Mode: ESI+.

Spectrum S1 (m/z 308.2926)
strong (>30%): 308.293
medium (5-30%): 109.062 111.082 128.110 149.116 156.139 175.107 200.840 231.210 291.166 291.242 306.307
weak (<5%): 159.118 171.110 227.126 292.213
Ion formula probably C20H38NO+. This scan alone may not settle the call. It comes off at 7.6 min.

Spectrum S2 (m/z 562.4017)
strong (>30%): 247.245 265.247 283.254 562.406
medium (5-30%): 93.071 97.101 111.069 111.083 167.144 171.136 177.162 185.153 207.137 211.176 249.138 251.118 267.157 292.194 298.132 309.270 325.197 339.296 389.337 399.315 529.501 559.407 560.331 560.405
Small ions: 97.101 C7H13+, 93.071 C7H9+. It comes off at 7.8 min.

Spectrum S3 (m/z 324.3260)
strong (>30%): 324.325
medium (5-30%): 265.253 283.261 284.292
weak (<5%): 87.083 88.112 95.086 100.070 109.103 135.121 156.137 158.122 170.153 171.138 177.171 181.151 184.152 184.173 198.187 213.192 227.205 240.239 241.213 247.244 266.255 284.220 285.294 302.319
Precursor loses C3H9N to 265.253. Small ions: 95.086 C7H11+, 88.112 C5H14N+. It comes off at 7.8 min.

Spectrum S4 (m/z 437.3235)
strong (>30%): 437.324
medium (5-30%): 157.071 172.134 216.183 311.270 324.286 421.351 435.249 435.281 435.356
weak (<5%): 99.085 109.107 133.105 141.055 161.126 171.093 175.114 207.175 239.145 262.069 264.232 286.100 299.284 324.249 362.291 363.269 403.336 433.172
Precursor loses H2S to 403.336, C2H5NO2 to 362.291. It comes off at 7.8 min.

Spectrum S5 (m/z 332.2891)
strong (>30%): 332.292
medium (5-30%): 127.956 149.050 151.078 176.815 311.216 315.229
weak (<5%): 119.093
Ion formula probably C20H39NNaO+. This ion alone may not settle the call. It comes off at 8.0 min.

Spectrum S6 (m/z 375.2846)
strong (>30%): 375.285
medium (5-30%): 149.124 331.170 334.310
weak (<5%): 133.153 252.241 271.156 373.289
Composition C22H40NaO3+; not identified further. This ion alone may not settle the call. It comes off at 8.0 min.

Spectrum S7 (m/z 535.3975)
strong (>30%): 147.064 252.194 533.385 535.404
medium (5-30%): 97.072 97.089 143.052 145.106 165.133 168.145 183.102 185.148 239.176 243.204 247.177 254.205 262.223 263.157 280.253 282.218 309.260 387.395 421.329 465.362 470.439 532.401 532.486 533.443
Ion formula probably C30H56NaO6+. This ion alone may not settle the call. It comes off at 8.7 min.

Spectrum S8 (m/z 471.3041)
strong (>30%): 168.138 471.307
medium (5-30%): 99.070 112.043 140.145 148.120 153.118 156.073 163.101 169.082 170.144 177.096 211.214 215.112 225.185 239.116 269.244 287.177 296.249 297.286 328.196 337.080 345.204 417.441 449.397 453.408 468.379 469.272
Small ions: 140.145 C9H18N+. It comes off at 8.7 min.

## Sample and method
Source: Homo sapiens
Mass spectrometer: maXis
Clinical group: deceased
Material: skin swab
Extract: 80% methanol
Treatment: decomposition of donor body outdoors
Method: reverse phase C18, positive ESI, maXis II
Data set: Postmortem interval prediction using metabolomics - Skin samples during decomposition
